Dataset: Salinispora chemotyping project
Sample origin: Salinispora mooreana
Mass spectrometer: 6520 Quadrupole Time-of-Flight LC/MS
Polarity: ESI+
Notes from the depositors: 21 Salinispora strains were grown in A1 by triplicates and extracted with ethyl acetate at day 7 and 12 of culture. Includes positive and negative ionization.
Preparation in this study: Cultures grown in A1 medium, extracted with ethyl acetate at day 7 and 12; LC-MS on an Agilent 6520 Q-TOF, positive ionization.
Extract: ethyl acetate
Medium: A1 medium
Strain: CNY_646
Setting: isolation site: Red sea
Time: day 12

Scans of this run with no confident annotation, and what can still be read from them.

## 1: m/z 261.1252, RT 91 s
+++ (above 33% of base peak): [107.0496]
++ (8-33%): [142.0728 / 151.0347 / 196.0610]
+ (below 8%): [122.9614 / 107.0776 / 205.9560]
Likely formula C14H16N2O3 ([M+H]+, ion C14H17N2O3+). (p = 0.75).
Peak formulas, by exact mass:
107.0496 = C7H7O+
Chance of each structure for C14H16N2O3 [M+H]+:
cyclo(tyrosyl-prolyl), O=C1NC(Cc2ccc(O)cc2)C(=O)N2CCCC12, p=0.18
other, p=0.82

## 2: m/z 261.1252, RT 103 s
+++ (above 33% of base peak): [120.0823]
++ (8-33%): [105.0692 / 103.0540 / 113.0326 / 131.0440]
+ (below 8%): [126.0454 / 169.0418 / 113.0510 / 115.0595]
Ion formula probably C14H17N2O3+.

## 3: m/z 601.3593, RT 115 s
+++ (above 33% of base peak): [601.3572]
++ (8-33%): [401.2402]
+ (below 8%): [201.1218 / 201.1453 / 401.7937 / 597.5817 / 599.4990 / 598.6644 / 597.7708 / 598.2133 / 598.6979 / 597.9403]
Tentatively deferrioxamine E, O=C1CCC(O)=NCCCCCN(O)C(=O)CCC(O)=NCCCCCN(O)C(=O)CCC(O)=NCCCCCN1O (C27H48N6O9, [M+H]+). Class: Macrolactams. (p = 0.69).
Peak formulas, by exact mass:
201.1453 = C7H17N6O+
401.2402 = C18H33N4O6+
601.3572 = precursor
Chance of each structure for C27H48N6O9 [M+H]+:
deferrioxamine E, O=C1CCC(O)=NCCCCCN(O)C(=O)CCC(O)=NCCCCCN(O)C(=O)CCC(O)=NCCCCCN1O, p=0.69
other, p=0.31

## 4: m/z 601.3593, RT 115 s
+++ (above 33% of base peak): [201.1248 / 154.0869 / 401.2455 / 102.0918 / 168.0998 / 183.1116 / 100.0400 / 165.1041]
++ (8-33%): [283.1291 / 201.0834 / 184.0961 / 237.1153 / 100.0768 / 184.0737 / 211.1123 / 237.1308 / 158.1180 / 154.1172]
Likely deferrioxamine E, O=C1CCC(O)=NCCCCCN(O)C(=O)CCC(O)=NCCCCCN(O)C(=O)CCC(O)=NCCCCCN1O (C27H48N6O9, [M+H]+). Class: Macrolactams. (p = 0.78).
Peak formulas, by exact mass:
100.0400 = C4H6NO2+
102.0918 = C5H12NO+
154.0869 = C8H12NO2+
158.1180 = C8H16NO2+
168.0998 = C7H12N4O+•
183.1116 = C9H15N2O2+
184.0961 = C9H14NO3+
201.1248 = C12H15N3+•
211.1123 = C15H15O+
237.1153 = C16H15NO+•
237.1308 = C6H17N6O4+
Chance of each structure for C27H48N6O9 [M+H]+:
deferrioxamine E, O=C1CCC(O)=NCCCCCN(O)C(=O)CCC(O)=NCCCCCN(O)C(=O)CCC(O)=NCCCCCN1O, p=0.78
other, p=0.22

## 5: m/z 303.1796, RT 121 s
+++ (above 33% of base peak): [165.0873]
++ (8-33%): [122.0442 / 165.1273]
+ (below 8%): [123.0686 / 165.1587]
Ion formula probably C11H23N6O4+. This scan alone may not settle the call. (p = 0.89).
Peak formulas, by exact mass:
122.0442 = C3H8NO4+

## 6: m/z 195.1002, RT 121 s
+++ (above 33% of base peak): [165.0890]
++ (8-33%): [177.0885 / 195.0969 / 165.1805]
Likely formula C9H16O3 ([M+Na]+, ion C9H16NaO3+). (p = 0.72).
Peak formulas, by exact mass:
165.0890 = C8H14NaO2+
177.0885 = C9H14NaO2+
195.0969 = precursor

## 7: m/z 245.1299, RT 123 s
+++ (above 33% of base peak): [245.1310 / 120.0813]
++ (8-33%): [217.1336 / 172.1124 / 131.0475]
+ (below 8%): [154.0566 / 218.1414 / 157.0857 / 209.7788]
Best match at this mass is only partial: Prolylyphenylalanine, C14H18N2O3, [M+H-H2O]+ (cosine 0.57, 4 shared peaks). Formula candidates: C14H17N2O2+ 0.45. Mass differences fit CO to 217.1336. By mass alone: 172.1124 C12H14N+, 120.0813 C8H10N+.

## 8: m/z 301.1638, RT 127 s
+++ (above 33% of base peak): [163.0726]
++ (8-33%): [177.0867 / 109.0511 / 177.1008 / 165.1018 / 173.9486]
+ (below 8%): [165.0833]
Likely formula C11H20N6O4 ([M+H]+, ion C11H21N6O4+). This scan alone may not settle the call. (p = 0.88).
Peak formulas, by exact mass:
109.0511 = C4H5N4+
163.0726 = C6H7N6+
165.1018 = C9H13N2O+
177.0867 = C6H13N2O4+
Chance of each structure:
COCNc1nc(N(CO)COC)nc(N(CO)COC)n1 as [M+H-H2O]+, p=0.15
COCNc1nc(NC(C)=O)nc(N(COC)COC)n1 as [M+H]+, p=0.06
COCN(CO)c1nc(NCO)nc(N(COC)COC)n1 as [M+H-H2O]+, p=0.05
COCNc1nc(N(C)COC)nc(N(C=O)COC)n1 as [M+H]+, p=0.03
other, p=0.71

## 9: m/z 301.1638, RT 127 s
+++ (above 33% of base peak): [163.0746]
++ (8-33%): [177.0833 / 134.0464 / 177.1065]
Likely formula C11H20N6O4 ([M+H]+, ion C11H21N6O4+). This scan alone may not settle the call. (p = 0.88).
Peak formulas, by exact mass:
134.0464 = C5H4N5+
Chance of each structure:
COCNc1nc(N(CO)COC)nc(N(CO)COC)n1 as [M+H-H2O]+, p=0.15
COCNc1nc(NC(C)=O)nc(N(COC)COC)n1 as [M+H]+, p=0.06
COCN(CO)c1nc(NCO)nc(N(COC)COC)n1 as [M+H-H2O]+, p=0.05
COCNc1nc(N(C)COC)nc(N(C=O)COC)n1 as [M+H]+, p=0.03
other, p=0.71

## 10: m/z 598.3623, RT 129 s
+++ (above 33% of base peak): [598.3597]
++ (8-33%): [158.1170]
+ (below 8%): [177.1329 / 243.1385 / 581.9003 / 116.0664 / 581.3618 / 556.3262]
Ion formula probably C31H52NO10+. Another ion of the same compound would help confirm this. (p = 0.60).
Peak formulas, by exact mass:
158.1170 = C8H16NO2+
243.1385 = C16H19O2+
598.3597 = precursor

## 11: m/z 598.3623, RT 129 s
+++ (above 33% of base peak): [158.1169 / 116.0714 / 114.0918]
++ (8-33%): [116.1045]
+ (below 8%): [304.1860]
Ion formula probably C31H52NO10+. Another ion of the same compound would help confirm this. (p = 0.64).
Peak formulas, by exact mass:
114.0918 = C6H12NO+
116.0714 = C5H10NO2+
158.1169 = C8H16NO2+

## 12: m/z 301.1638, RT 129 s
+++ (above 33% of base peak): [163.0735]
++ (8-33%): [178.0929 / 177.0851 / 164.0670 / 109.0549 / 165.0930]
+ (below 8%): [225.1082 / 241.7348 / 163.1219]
Likely formula C11H20N6O4 ([M+H]+, ion C11H21N6O4+). (p = 0.89).
Peak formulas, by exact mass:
164.0670 = C4H10N3O4+
225.1082 = C8H13N6O2+
Chance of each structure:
COCNc1nc(N(CO)COC)nc(N(CO)COC)n1 as [M+H-H2O]+, p=0.18
COCNc1nc(NC(C)=O)nc(N(COC)COC)n1 as [M+H]+, p=0.07
COCN(CO)c1nc(NCO)nc(N(COC)COC)n1 as [M+H-H2O]+, p=0.06
COCNc1nc(N(C)COC)nc(N(C=O)COC)n1 as [M+H]+, p=0.04
other, p=0.65

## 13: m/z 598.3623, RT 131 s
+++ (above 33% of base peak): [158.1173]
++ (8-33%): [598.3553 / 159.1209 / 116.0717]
Ion formula probably C31H52NO10+. Another ion of the same compound would help confirm this. (p = 0.62).
Peak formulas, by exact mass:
158.1173 = C8H16NO2+
598.3553 = precursor

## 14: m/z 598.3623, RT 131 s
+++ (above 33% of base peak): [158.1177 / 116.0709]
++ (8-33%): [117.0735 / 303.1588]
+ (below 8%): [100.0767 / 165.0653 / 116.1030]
Ion formula probably C31H52NO10+. Another ion of the same compound would help confirm this. (p = 0.64).
Peak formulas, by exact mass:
116.0709 = C5H10NO2+
158.1177 = C8H16NO2+
303.1588 = C18H23O4+

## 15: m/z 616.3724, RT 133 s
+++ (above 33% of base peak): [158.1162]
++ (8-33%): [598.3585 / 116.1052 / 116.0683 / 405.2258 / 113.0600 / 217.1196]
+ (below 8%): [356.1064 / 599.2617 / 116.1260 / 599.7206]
Mass differences fit H2O to 598.3585. By mass alone: 113.0600 C6H9O2+.
